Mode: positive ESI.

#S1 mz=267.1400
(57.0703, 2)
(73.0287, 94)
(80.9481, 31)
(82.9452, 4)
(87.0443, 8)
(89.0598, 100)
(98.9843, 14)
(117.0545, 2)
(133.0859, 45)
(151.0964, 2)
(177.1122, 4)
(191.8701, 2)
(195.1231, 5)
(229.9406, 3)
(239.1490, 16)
Low-mass fragments fit 89.0598 C4H9O2+, 87.0443 C4H7O2+, 73.0287 C3H5O2+. Possible markers: 89.0598 (polyethylene glycol unit). RT 4.5 min.

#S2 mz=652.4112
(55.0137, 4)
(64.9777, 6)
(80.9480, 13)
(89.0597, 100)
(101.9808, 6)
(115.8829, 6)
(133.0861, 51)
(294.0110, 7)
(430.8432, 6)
Likely HO-PEG14-OH, OCCOCCOCCOCCOCCOCCOCCOCCOCCOCCOCCOCCOCCOCCO (C28H58O15, [M+NH4]+). Likely class: Organooxygen compounds. A better scan would help confirm this. Estimated probability 0.80. RT 4.5 min.
Chance of each structure for C28H58O15 [M+NH4]+: HO-PEG14-OH, OCCOCCOCCOCCOCCOCCOCCOCCOCCOCCOCCOCCOCCOCCO (0.80); something else (0.20)
Peak assignments: 89.0597 C4H9O2+

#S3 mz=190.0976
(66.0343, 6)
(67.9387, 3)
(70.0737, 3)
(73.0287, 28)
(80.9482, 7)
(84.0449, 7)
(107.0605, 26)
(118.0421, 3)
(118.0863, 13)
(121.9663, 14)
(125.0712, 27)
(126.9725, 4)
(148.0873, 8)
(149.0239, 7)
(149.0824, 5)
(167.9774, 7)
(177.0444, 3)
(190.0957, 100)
Mass differences fit C2H2O to 148.0873. Low-mass fragments fit 107.0605 C6H7N2+, 84.0449 C4H6NO+, 66.0343 C4H4N+. Possible markers: 84.0449 (glutamate or glutamine fragment). RT 4.5 min.

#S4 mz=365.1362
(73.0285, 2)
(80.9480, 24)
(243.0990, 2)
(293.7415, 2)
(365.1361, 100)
Tentative composition C20H22NaO5+. A better scan would help confirm this. RT 4.5 min.

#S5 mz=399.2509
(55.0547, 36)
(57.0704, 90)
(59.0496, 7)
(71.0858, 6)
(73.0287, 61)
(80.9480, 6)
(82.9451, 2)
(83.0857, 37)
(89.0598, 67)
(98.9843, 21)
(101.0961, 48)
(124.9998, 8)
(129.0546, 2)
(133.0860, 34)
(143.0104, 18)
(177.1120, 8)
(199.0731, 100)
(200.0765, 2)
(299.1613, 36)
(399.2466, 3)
Likely Tri(butoxyethyl)phosphate, CCCCOCCOP(=O)(OCCOCCCC)OCCOCCCC (C18H39O7P, [M+H]+). Estimated probability 0.87. RT 4.5 min.
Chance of each structure for C18H39O7P [M+H]+: Tri(butoxyethyl)phosphate, CCCCOCCOP(=O)(OCCOCCCC)OCCOCCCC (0.87); something else (0.13)
Peak assignments: 55.0547 C4H7+; 57.0704 C4H9+; 59.0496 C3H7O+; 71.0858 C5H11+; 73.0287 C3H5O2+; 83.0857 C6H11+; 89.0598 C4H9O2+; 98.9843 H4O4P+; 101.0961 C6H13O+; 124.9998 C2H6O4P+; 143.0104 C2H8O5P+; 177.1120 C8H17O4+; 199.0731 C6H16O5P+; 299.1613 C12H28O6P+; 399.2466 precursor

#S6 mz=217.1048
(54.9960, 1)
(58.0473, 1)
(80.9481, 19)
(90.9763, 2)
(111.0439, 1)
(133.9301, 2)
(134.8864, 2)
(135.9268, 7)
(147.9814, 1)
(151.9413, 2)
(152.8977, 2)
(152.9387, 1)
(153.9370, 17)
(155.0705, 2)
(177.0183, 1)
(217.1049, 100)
Likely inorganic or metal-containing ion. Estimated probability 0.80. RT 4.5 min.

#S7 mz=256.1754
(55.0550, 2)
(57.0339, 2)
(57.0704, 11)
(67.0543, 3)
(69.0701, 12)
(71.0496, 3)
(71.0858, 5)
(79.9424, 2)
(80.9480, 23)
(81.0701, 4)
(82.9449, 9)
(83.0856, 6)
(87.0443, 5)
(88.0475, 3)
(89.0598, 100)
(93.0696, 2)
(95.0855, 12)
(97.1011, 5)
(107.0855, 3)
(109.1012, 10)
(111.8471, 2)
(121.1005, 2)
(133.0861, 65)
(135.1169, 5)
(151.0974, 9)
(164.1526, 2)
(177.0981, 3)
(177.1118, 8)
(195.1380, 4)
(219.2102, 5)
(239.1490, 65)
Likely pentaethylene glycol, OCCOCCOCCOCCOCCO (C10H22O6, [M+NH4]+). Likely class: Organooxygen compounds. Estimated probability 0.86. RT 4.6 min.
Chance of each structure for C10H22O6 [M+NH4]+: pentaethylene glycol, OCCOCCOCCOCCOCCO (0.86); something else (0.14)
Peak assignments: 57.0704 C4H9+; 69.0701 C5H9+; 71.0858 C5H11+; 81.0701 C6H9+; 83.0856 C6H11+; 87.0443 C4H7O2+; 89.0598 C4H9O2+; 95.0855 C7H11+; 97.1011 C7H13+; 109.1012 C8H13+; 151.0974 C6H15O4+; 177.1118 C8H17O4+ (C2H9NO2 lost); 239.1490 C10H23O6+ (NH3 lost)

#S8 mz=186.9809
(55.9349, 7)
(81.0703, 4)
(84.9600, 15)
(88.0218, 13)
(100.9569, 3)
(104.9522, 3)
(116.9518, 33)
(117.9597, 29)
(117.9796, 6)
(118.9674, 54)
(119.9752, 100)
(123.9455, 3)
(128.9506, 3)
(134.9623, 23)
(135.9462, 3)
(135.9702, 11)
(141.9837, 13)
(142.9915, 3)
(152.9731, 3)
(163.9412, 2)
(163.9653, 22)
Likely inorganic or metal-containing ion. Estimated probability 0.80. RT 4.5 min.

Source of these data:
Source given for the study: environmental samples
Mass spectrometer: Q Exactive
Preparation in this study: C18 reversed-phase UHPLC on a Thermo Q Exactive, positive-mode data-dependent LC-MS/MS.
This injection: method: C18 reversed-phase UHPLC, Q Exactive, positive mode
Title: EMP 500 Metabolomics
